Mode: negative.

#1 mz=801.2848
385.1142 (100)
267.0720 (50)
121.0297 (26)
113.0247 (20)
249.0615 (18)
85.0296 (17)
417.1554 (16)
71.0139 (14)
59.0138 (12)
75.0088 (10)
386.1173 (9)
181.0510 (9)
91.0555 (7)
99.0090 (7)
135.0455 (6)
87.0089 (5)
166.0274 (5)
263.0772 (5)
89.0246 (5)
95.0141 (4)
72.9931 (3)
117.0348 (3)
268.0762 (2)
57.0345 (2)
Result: Low-mass fragments fit 113.0247 C5H5O3-, 99.0090 C4H3O3-, 91.0555 C7H7-, 87.0089 C3H3O3-, 85.0296 C4H5O2-, 75.0088 C2H3O3-, 71.0139 C3H3O2-, 59.0138 C2H3O2-. Often a marker: 113.0247 (hexuronic acid or hexose fragment); isomers are possible. Formula: undetermined. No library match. Collision energy 27.5.

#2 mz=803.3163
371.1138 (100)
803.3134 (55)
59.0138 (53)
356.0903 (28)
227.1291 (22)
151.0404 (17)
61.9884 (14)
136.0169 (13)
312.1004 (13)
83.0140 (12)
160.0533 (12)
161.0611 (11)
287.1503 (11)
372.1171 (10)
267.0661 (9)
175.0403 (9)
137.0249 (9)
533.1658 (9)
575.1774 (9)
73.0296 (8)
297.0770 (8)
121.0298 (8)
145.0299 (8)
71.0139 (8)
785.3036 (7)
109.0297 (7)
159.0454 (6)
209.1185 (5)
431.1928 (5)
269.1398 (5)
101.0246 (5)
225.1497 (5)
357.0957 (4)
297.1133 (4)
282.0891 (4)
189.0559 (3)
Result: Low-mass fragments fit 109.0297 C6H5O2-, 83.0140 C4H3O2-, 73.0296 C3H5O2-, 71.0139 C3H3O2-, 59.0138 C2H3O2-. Formula: undetermined. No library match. Collision energy 27.5.

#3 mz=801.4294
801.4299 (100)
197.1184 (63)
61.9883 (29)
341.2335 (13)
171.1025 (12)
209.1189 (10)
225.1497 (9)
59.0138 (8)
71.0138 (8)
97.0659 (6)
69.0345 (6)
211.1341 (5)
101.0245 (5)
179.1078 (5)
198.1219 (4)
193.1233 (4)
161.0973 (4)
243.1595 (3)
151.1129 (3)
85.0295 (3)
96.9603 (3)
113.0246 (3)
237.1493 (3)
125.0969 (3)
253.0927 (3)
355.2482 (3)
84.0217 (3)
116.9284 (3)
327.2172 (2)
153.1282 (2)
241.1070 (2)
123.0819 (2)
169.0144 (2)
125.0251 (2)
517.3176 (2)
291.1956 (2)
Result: Low-mass fragments fit 171.1025 C9H15O3-, 151.1129 C10H15O-, 101.0245 C4H5O3-, 97.0659 C6H9O-, 71.0138 C3H3O2-, 69.0345 C4H5O-, 59.0138 C2H3O2-. Formula: undetermined. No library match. Collision energy 27.5.

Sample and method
Source given for the study: Quercus aliena var. acutiserrata
Acquired on: Q Exactive
Title: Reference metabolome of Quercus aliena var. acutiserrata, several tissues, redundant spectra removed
